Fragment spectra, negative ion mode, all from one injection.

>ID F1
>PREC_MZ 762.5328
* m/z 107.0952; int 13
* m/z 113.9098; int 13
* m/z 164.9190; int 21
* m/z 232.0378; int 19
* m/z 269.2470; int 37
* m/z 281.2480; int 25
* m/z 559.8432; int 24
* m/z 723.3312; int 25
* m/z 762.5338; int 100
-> Tentative composition C41H78O10P-. What was isolated is the M+1 isotope of that ion. Retention 6.4 min. Energy setting: 35.

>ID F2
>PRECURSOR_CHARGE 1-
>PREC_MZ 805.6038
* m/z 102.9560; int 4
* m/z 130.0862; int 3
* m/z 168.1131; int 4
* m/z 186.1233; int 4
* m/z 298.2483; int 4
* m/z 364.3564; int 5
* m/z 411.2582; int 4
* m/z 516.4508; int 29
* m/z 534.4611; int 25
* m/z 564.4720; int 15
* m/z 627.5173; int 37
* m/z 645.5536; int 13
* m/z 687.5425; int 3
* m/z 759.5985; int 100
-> Fragment formulas: 759.5985 C44H79N4O6-, 516.4508 C32H58N3O2-, 411.2582 C20H35N4O5-, 364.3564 C24H46NO-, 168.1131 C8H14N3O-. Tentative composition C45H81N4O8-. Retention 6.5 min. Energy setting: 35.

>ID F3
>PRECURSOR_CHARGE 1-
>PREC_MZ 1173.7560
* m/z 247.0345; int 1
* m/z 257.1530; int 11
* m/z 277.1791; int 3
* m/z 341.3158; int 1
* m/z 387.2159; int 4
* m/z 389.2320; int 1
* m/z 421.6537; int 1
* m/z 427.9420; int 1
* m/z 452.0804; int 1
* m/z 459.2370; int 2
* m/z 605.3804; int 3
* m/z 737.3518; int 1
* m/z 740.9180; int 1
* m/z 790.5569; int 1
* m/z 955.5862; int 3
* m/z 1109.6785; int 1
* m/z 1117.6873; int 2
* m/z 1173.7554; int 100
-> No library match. Formula: undetermined. Neutral losses: C4H8 to 1117.6873. Retention 6.5 min. Energy setting: 35.

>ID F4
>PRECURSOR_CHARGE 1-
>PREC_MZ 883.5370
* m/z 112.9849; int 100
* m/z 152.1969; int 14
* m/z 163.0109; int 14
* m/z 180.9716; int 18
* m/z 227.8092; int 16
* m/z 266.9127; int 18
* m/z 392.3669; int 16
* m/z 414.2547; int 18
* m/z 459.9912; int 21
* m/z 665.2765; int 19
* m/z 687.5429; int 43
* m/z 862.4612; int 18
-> Tentative composition C47H80O13P-. This scan alone may not settle the call. Much of the strong signal is not assigned to this ion. Retention 6.5 min. Energy setting: 35.

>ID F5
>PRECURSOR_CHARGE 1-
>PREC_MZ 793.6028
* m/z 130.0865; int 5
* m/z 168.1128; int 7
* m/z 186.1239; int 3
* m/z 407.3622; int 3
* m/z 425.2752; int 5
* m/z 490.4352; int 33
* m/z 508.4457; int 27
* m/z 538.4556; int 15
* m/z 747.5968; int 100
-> Tentative composition C42H86N2O9P-. This scan alone may not settle the call. Retention 6.5 min. Energy setting: 35.

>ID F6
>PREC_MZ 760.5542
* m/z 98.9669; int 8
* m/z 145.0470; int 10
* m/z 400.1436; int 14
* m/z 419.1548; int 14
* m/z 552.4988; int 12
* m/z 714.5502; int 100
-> The ion is C41H78NO11-. This scan alone may not settle the call. Retention 6.5 min. Energy setting: 35.

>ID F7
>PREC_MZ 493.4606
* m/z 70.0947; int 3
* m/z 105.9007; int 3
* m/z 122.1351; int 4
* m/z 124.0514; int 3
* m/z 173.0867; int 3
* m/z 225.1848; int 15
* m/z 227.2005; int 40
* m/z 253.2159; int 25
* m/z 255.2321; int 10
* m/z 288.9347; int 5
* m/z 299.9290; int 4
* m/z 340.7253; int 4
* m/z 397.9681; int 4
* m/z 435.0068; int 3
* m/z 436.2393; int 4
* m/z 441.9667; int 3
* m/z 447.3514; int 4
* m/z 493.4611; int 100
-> Tentative composition C32H61O3-. This scan alone may not settle the call. Retention 6.5 min. Energy setting: 35.

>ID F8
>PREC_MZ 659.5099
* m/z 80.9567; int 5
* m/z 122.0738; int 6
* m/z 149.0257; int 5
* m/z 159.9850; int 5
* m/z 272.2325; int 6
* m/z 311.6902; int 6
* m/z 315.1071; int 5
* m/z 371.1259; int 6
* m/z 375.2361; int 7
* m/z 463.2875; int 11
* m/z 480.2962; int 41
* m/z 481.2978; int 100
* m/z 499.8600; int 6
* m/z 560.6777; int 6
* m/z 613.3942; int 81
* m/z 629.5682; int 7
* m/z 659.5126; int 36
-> Tentative composition C36H72N2O6P-. Much of the strong signal is not assigned to this ion. The spectrum may be mixed. Retention 6.5 min. Energy setting: 35.

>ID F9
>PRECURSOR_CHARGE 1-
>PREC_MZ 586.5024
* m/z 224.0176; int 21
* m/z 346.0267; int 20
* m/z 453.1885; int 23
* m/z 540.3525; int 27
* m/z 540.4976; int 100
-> Tentative composition C34H68NO6-. Retention 6.5 min. Energy setting: 35.

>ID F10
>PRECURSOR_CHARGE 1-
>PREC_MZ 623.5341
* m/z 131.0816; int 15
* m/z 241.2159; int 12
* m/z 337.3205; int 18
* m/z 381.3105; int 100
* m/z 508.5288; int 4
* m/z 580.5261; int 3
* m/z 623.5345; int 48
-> Fragment formulas: 381.3105 C22H41N2O3-, 337.3205 C21H41N2O-, 241.2159 C15H29O2-, 131.0816 C5H11N2O2-. [M-H]- of C37H72N2O5; probably NAOrn 15:0/17:0, CCCCCCCCCCCCCCC(=O)OC(CCCCCCCC)CCCCCCCC(=O)NC(CCCN)C(=O)O or a near isomer. Class: Carboxylic acids and derivatives. Retention 6.5 min. Energy setting: 35.
Possible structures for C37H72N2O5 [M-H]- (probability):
0.24 Ornithine-containing lipid, CC(C)CCCCCCCCCCCC(=O)OC(CCCCCCCCCCCC(C)C)CC(=O)NC(CCCN)C(=O)O
0.16 NAOrn 15:0/17:0, CCCCCCCCCCCCCCC(=O)OC(CCCCCCCC)CCCCCCCC(=O)NC(CCCN)C(=O)O
0.60 something else

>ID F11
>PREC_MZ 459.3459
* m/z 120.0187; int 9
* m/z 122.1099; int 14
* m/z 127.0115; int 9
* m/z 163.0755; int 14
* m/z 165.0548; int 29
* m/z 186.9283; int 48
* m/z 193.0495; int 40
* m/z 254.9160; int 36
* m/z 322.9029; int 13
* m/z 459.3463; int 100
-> Peaks explained: 193.0495 C10H9O4-, 165.0548 C9H9O3-, 163.0755 C10H11O2-. C29H47O4-; most likely C29H48O4 as [M-H]-. No structure assigned. Retention 6.5 min. Energy setting: 35.

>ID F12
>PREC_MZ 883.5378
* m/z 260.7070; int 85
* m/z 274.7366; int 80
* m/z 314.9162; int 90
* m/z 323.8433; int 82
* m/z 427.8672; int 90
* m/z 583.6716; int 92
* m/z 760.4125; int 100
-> Tentative composition C47H80O13P-. This scan alone may not settle the call. Much of the strong signal is not assigned to this ion. Retention 6.6 min. Energy setting: 35.

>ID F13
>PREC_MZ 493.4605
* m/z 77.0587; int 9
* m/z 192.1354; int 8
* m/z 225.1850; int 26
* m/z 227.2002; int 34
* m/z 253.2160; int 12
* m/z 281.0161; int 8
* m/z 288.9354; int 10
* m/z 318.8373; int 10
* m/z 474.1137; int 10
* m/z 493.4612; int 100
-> Tentative composition C32H61O3-. This scan alone may not settle the call. The spectrum may be mixed. Retention 6.6 min. Energy setting: 35.

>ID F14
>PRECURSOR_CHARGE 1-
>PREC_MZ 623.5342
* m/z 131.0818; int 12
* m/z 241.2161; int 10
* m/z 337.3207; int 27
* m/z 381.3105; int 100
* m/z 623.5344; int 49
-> [M-H]- of C37H72N2O5; probably NAOrn 15:0/17:0, CCCCCCCCCCCCCCC(=O)OC(CCCCCCCC)CCCCCCCC(=O)NC(CCCN)C(=O)O or a near isomer. Retention 6.6 min. Energy setting: 35.
Possible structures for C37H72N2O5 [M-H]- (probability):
0.24 Ornithine-containing lipid, CC(C)CCCCCCCCCCCC(=O)OC(CCCCCCCCCCCC(C)C)CC(=O)NC(CCCN)C(=O)O
0.16 NAOrn 15:0/17:0, CCCCCCCCCCCCCCC(=O)OC(CCCCCCCC)CCCCCCCC(=O)NC(CCCN)C(=O)O
0.60 something else

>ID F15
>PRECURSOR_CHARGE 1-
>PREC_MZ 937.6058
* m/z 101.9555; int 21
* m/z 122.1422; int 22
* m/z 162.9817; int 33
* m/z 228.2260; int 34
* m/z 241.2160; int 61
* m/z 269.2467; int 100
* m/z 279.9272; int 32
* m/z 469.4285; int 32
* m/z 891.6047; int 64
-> Assigned ions: 891.6047 C47H87O15-, 469.4285 C29H57O4-, 269.2467 C17H33O2-, 241.2160 C15H29O2-. Tentative composition C48H89O17-. Retention 6.6 min. Energy setting: 35.

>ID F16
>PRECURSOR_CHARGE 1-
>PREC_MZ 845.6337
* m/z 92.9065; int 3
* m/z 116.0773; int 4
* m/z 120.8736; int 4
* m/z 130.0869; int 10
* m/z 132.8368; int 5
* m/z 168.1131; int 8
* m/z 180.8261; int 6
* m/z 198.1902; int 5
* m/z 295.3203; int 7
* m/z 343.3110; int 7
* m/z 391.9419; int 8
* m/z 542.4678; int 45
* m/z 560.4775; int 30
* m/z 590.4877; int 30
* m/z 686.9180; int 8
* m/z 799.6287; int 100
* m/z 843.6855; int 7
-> Main product ions: 799.6287 C47H83N4O6-, 542.4678 C34H60N3O2-, 168.1131 C8H14N3O-, 130.0869 C6H12NO2-. Tentative composition C48H85N4O8-. Retention 6.6 min. Energy setting: 35.

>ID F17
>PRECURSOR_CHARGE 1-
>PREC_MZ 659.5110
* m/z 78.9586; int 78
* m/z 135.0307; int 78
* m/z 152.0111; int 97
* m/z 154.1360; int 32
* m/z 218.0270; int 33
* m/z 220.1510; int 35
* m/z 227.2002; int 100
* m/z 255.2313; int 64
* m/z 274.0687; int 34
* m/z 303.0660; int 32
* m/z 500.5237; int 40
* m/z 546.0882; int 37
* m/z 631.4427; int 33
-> Likely the lipid PE-Cer 34:1;O2 (C36H73N2O6P, [M-H]-). This scan alone may not settle the call. Retention 6.6 min. Energy setting: 35.

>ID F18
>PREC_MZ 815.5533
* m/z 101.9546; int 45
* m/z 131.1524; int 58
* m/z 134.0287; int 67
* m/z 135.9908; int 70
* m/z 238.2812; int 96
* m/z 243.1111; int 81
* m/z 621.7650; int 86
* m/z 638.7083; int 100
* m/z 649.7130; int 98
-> Tentative composition C41H81N2NaO10P-. Another ion of the same compound would help confirm this. Much of the strong signal is not assigned to this ion. Retention 6.6 min. Energy setting: 35.

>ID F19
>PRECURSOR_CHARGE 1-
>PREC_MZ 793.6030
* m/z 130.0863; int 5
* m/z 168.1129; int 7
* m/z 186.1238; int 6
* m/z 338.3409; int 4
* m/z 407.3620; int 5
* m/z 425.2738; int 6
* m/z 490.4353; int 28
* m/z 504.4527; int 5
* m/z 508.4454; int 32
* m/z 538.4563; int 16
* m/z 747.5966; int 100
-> Tentative composition C42H86N2O9P-. This scan alone may not settle the call. Retention 6.6 min. Energy setting: 35.

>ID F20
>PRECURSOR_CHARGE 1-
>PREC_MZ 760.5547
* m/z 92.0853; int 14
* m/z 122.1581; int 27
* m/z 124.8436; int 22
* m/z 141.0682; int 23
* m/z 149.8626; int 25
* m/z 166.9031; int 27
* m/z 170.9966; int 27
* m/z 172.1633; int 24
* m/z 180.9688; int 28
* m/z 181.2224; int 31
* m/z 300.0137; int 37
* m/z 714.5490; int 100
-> The ion is C41H78NO11-. This scan alone may not settle the call. Much of the strong signal is not assigned to this ion. Retention 6.6 min. Energy setting: 35.

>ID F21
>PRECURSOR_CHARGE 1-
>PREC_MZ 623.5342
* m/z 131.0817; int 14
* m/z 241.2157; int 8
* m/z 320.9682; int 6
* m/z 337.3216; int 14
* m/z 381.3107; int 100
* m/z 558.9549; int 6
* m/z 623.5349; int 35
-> [M-H]- of C37H72N2O5; probably NAOrn 15:0/17:0, CCCCCCCCCCCCCCC(=O)OC(CCCCCCCC)CCCCCCCC(=O)NC(CCCN)C(=O)O or a near isomer. Retention 6.6 min. Energy setting: 35.
Possible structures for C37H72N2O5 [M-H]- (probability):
0.24 Ornithine-containing lipid, CC(C)CCCCCCCCCCCC(=O)OC(CCCCCCCCCCCC(C)C)CC(=O)NC(CCCN)C(=O)O
0.16 NAOrn 15:0/17:0, CCCCCCCCCCCCCCC(=O)OC(CCCCCCCC)CCCCCCCC(=O)NC(CCCN)C(=O)O
0.60 something else

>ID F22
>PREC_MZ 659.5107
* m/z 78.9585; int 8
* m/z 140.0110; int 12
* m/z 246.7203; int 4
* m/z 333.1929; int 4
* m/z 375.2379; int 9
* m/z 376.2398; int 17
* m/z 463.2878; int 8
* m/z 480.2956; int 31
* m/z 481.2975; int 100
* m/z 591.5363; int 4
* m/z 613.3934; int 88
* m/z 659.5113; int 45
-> Tentative composition C36H72N2O6P-. Much of the strong signal is not assigned to this ion. The spectrum may be mixed. Retention 6.6 min. Energy setting: 35.

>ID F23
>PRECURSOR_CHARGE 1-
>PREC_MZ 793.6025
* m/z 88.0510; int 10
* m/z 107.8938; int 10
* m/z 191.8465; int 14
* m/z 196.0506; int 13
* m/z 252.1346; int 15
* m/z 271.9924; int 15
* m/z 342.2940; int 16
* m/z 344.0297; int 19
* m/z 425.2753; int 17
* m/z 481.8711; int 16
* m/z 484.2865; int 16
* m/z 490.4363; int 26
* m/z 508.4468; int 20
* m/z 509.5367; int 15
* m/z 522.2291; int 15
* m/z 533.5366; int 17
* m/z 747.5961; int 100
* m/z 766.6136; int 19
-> Tentative composition C42H86N2O9P-. This scan alone may not settle the call. Retention 6.7 min. Energy setting: 35.

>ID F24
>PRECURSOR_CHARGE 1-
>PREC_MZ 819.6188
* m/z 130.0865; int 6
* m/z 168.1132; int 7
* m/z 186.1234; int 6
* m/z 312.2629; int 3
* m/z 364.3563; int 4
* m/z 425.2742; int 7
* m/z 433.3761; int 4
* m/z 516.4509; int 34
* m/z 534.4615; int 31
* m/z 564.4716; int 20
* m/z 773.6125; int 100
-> Tentative composition C49H85O9-. What was isolated is the M+2 isotope of that ion. Retention 6.7 min. Energy setting: 35.

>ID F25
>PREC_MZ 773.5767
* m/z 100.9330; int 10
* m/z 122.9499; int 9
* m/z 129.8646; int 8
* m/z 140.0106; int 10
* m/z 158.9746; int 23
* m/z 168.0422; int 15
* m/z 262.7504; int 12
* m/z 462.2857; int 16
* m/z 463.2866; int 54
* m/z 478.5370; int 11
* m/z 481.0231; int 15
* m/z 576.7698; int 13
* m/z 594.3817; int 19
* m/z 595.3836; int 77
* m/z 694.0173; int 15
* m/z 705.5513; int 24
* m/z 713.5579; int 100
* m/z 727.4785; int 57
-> Fragment formulas: 713.5579 C40H78N2O6P-, 705.5513 C38H78N2O7P-. Lipid SM 36:2;O2 (C41H81N2O6P, [M+HCOO]-); chains and positions are not fixed. Much of the strong signal is not assigned to this ion. The spectrum may be mixed. Retention 6.7 min. Energy setting: 35.

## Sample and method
Organism or sample type: Homo sapiens
Mass spectrometer: Obitrap ID-X Tribrid
This injection: decomposition stage: Skeletonised; method: HILIC, negative ESI, metabolomics; clinical group: deceased body donor; material: tibial bone; time: 219 days post-mortem
Title: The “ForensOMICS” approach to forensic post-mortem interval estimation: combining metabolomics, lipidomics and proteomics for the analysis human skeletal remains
